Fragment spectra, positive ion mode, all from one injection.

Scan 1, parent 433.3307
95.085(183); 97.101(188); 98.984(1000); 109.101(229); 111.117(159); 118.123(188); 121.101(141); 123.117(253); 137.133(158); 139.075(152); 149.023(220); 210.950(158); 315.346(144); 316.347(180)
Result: Tentative composition C27H45O4+. Observed at 43.1 min.

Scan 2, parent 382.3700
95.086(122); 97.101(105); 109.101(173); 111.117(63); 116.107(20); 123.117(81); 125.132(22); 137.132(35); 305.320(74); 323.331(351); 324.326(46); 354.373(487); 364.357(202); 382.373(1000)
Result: Formula candidates: C24H48NO2+, score 0.85. The first would be C24H47NO2 as [M+H]+. Under C24H48NO2+: fragments: 364.357 C24H46NO+, 354.373 C23H48NO+, 324.326 C21H42NO+, 323.331 C22H43O+, 305.320 C22H41+, 137.132 C10H17+, 125.132 C9H17+, 123.117 C9H15+, 116.107 C6H14NO+, 111.117 C8H15+, 109.101 C8H13+, 97.101 C7H13+, 95.086 C7H11+. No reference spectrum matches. Observed at 42.0 min.

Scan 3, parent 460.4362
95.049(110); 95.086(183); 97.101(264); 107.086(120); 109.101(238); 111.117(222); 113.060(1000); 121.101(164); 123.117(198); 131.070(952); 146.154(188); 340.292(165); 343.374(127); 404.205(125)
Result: By mass alone: 146.154 C8H20NO+, 123.117 C9H15+, 121.101 C9H13+, 111.117 C8H15+, 109.101 C8H13+, 107.086 C8H11+, 97.101 C7H13+, 95.086 C7H11+. Formula candidates: C27H58NO4+, score 0.46. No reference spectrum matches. Observed at 41.8 min.

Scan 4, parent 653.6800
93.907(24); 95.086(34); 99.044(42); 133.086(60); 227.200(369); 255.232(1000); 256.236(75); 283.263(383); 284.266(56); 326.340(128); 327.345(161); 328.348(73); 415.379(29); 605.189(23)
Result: Formula candidates: C43H89O3+, score 0.55. The first would be C43H88O3 as [M+H]+. Under C43H89O3+: main product ions: 283.263 C18H35O2+, 255.232 C16H31O2+, 227.200 C14H27O2+. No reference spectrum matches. Observed at 42.4 min.

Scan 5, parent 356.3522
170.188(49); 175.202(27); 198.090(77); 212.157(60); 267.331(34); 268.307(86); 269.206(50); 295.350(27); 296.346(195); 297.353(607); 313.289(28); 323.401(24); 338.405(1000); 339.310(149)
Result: Tentative composition C22H46NO2+. Some main peaks are unassigned, so the spectrum may be mixed. Observed at 43.7 min.

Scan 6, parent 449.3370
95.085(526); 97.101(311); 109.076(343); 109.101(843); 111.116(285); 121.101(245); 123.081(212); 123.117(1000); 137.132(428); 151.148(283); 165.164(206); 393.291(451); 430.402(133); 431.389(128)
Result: Formula candidates: C26H45N2O4+, score 0.59. The first would be C26H44N2O4 as [M+H]+. Under C26H45N2O4+: main product ions: 165.164 C12H21+, 151.148 C11H19+, 137.132 C10H17+, 123.117 C9H15+, 123.081 C8H11O+, 121.101 C9H13+, 111.116 C8H15+, 109.101 C8H13+, 109.076 C6H9N2+, 97.101 C7H13+, 95.085 C7H11+. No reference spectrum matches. Observed at 43.1 min.

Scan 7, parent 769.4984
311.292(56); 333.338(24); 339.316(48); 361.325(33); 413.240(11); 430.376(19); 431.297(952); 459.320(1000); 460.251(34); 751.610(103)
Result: Tentative composition C40H75NaO10P+. Another ion of the same compound would help confirm this. Confidence 0.82. Observed at 43.6 min.
Peak assignments: m/z 431.297 C21H44NaO7+; m/z 459.320 C23H49NaO5P+

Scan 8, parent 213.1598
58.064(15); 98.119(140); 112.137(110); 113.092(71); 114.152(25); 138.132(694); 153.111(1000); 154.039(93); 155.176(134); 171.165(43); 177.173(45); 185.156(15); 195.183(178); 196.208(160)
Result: The ion is C11H21N2O2+. This scan alone may not settle the call. Some main peaks are unassigned, so the spectrum may be mixed. Observed at 43.3 min.

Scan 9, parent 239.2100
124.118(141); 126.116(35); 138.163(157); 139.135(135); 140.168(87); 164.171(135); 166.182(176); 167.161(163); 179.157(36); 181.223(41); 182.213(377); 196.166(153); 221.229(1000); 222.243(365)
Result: The ion is C14H27N2O+. This scan alone may not settle the call. Some main peaks are unassigned, so the spectrum may be mixed. Observed at 42.7 min.

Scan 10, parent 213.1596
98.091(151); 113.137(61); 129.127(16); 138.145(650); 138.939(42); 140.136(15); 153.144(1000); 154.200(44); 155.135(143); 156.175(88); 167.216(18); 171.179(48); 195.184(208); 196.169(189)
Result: Tentative composition C11H21N2O2+. Some main peaks are unassigned, so the spectrum may be mixed. Observed at 42.2 min.

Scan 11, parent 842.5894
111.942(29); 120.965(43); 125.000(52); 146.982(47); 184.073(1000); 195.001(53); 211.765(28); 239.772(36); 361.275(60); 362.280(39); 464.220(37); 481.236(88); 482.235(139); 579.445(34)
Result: Likely the lipid PS 40:3 (C46H84NO10P, [M+H]+). Confidence 0.77. Observed at 43.6 min.
Peak assignments: m/z 125.000 C2H6O4P+; m/z 184.073 C5H15NO4P+; m/z 361.275 C23H37O3+

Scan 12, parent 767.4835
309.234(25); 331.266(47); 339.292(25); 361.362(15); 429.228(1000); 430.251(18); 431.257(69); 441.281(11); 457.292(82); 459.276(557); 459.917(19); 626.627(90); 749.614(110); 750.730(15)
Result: The ion is C40H73NaO10P+. This scan alone may not settle the call. Observed at 41.7 min.

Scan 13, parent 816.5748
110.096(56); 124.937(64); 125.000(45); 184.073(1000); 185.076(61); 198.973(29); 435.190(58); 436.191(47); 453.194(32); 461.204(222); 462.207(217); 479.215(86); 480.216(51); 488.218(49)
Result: Likely the lipid PC 36:3;O2 (C44H82NO10P, [M+H]+). Confidence 0.73. Observed at 42.9 min.
Peak assignments: m/z 110.096 C7H12N+; m/z 125.000 C2H6O4P+; m/z 184.073 C5H15NO4P+

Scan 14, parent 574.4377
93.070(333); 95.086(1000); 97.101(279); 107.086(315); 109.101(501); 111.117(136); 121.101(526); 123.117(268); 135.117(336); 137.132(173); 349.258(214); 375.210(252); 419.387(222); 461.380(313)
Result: By mass alone: 137.132 C10H17+, 135.117 C10H15+, 123.117 C9H15+, 121.101 C9H13+, 111.117 C8H15+, 109.101 C8H13+, 107.086 C8H11+, 97.101 C7H13+, 95.086 C7H11+, 93.070 C7H9+. Formula candidates: C35H61NO3P+, score 0.10. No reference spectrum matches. Observed at 42.4 min.

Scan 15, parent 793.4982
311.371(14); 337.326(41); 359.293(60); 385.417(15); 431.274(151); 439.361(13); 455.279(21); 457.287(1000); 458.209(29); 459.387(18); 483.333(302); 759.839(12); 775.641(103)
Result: Tentative composition C42H75NaO10P+. Observed at 41.6 min.
Peak assignments: m/z 457.287 C26H43NaO3P+

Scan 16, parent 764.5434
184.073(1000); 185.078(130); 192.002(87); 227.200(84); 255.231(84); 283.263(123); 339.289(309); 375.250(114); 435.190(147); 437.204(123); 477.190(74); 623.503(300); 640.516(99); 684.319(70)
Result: Tentatively the lipid PS 34:0 (C40H78NO10P, [M+H]+). Confidence 0.58. Observed at 43.5 min.
Peak assignments: m/z 184.073 C5H15NO4P+; m/z 227.200 C14H27O2+; m/z 255.231 C16H31O2+; m/z 283.263 C18H35O2+; m/z 339.289 C21H39O3+; m/z 623.503 C34H72O7P+ loss of C6H7NO3; m/z 640.516 C37H70NO7+ loss of C3H9O3P

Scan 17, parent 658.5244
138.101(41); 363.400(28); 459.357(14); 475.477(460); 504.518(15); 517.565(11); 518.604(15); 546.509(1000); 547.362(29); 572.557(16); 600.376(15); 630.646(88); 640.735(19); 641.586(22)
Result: Likely inorganic or metal-containing ion. This scan alone may not settle the call. Confidence 0.76. Observed at 42.2 min.

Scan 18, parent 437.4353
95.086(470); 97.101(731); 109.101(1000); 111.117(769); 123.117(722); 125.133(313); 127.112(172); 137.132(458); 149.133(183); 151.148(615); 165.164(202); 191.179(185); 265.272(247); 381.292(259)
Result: C29H57O2+; most likely C29H56O2 as [M+H]+. No structure assigned. Confidence 0.86. Observed at 41.6 min.
Peak assignments: m/z 95.086 C7H11+; m/z 97.101 C7H13+; m/z 109.101 C8H13+; m/z 111.117 C8H15+; m/z 123.117 C9H15+; m/z 125.133 C9H17+; m/z 127.112 C8H15O+; m/z 137.132 C10H17+; m/z 149.133 C11H17+; m/z 151.148 C11H19+; m/z 165.164 C12H21+; m/z 191.179 C14H23+

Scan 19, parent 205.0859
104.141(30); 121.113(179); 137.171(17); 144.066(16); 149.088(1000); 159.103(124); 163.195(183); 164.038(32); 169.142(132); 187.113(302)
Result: Tentative composition C12H13O3+. This scan alone may not settle the call. Some main peaks are unassigned, so the spectrum may be mixed. Observed at 42.9 min.

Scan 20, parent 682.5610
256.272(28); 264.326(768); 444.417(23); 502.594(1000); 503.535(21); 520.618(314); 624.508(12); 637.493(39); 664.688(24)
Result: The ion is C40H76NO7+. This scan alone may not settle the call. Some main peaks are unassigned, so the spectrum may be mixed. Observed at 43.0 min.

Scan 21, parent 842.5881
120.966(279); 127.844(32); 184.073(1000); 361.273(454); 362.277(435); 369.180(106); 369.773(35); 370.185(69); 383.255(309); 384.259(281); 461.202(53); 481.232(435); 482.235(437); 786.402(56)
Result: Tentative composition C46H85NO10P+. Confidence 0.51. Observed at 42.5 min.
Peak assignments: m/z 184.073 C5H15NO4P+; m/z 361.273 C23H37O3+; m/z 369.180 C19H30O5P+; m/z 370.185 C18H28NO7+; m/z 383.255 C18H40O6P+

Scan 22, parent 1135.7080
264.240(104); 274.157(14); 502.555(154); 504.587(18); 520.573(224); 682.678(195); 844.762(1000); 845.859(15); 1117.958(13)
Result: C57H103N2O20+; most likely C57H104N2O21 as [M+H-H2O]+. No structure assigned. This scan alone may not settle the call. Confidence 0.75. Observed at 42.8 min.
Peak assignments: m/z 682.678 C46H86N2O+•
Ranked candidates for C57H104N2O21 [M+H-H2O]+: GM3 d18:1/16:0, CCCCCCCCCCCCCC=CC(O)C(COC1OC(CO)C(OC2OC(CO)C(O)C(OC3(C(=O)O)CC(O)C(NC(C)=O)C(C(O)C(O)CO)O3)C2O)C(O)C1O)NC(=O)CCCCCCCCCCCCCCC 0.21; something else 0.79

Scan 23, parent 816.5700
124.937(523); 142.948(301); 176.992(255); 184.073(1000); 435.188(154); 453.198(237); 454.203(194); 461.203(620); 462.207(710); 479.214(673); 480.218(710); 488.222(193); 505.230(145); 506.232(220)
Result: Tentative composition C44H83NO10P+. This scan alone may not settle the call. Observed at 41.9 min.

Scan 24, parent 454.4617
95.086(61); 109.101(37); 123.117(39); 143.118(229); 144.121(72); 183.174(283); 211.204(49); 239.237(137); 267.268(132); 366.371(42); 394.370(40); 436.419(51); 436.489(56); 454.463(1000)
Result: Tentative composition C29H60NO2+. Another ion of the same compound would help confirm this. Confidence 0.70. Observed at 41.7 min.
Peak assignments: m/z 95.086 C7H11+; m/z 109.101 C8H13+; m/z 123.117 C9H15+; m/z 183.174 C12H23O+; m/z 239.237 C16H31O+; m/z 267.268 C18H35O+ loss of C11H25NO; m/z 366.371 C24H48NO+ loss of C5H12O; m/z 454.463 C29H60NO2+ precursor

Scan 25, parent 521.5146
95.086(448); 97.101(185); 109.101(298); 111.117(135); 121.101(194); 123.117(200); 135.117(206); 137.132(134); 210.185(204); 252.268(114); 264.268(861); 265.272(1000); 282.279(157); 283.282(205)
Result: By mass alone: 137.132 C10H17+, 135.117 C10H15+, 123.117 C9H15+, 121.101 C9H13+, 111.117 C8H15+, 109.101 C8H13+, 97.101 C7H13+, 95.086 C7H11+. No formula scored well. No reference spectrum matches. Observed at 42.6 min.

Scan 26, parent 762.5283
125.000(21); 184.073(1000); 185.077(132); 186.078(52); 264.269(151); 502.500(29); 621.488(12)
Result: C40H77NO10P+; most likely C40H76NO10P as [M+H]+. No structure assigned. Likely class: Glycerophospholipids. Confidence 0.96. Observed at 43.3 min.
Peak assignments: m/z 184.073 C5H15NO4P+; m/z 264.269 C18H34N+

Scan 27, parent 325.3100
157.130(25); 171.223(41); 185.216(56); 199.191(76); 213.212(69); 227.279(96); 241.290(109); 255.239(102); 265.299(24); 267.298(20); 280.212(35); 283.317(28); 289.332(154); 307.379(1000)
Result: The ion is C21H41O2+. This scan alone may not settle the call. Some main peaks are unassigned, so the spectrum may be mixed. Observed at 42.0 min.

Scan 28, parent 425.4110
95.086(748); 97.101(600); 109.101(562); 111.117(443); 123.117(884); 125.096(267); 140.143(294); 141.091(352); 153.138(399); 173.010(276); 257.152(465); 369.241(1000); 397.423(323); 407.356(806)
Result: By mass alone: 141.091 C8H13O2+, 140.143 C9H18N+, 123.117 C9H15+, 111.117 C8H15+, 109.101 C8H13+, 97.101 C7H13+, 95.086 C7H11+. No formula scored well. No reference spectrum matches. Observed at 41.8 min.

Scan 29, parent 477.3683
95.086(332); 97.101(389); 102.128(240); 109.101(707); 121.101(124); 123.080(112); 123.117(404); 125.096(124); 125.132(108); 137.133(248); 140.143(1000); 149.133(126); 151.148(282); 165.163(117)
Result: Formula candidates: C28H49N2O4+, score 0.59. The first would be C28H48N2O4 as [M+H]+. Under C28H49N2O4+: peaks explained: 165.163 C12H21+, 151.148 C11H19+, 149.133 C11H17+, 140.143 C9H18N+, 137.133 C10H17+, 125.132 C9H17+, 125.096 C8H13O+, 123.117 C9H15+, 123.080 C8H11O+, 121.101 C9H13+, 109.101 C8H13+, 102.128 C6H16N+, 97.101 C7H13+, 95.086 C7H11+. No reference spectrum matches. Observed at 42.8 min.

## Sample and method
Organism: Homo sapiens
Instrument: LTQ Orbitrap Velos
Preparation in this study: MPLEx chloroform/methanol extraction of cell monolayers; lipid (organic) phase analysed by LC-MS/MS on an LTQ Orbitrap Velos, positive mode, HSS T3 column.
Material: primary human airway epithelial cells
Method: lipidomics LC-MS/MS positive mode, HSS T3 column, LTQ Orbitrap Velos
Treatment: icMERS-CoV infection
Time: 0 h
Title: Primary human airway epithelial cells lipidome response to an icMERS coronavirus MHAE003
